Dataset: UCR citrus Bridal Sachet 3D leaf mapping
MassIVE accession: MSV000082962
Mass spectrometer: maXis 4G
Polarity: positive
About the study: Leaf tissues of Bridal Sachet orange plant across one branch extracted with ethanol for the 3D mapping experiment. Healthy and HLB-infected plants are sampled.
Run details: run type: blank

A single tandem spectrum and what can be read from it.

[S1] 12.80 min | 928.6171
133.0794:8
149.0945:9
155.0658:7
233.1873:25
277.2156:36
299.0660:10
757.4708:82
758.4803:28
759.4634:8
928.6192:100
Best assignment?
Unassigned.
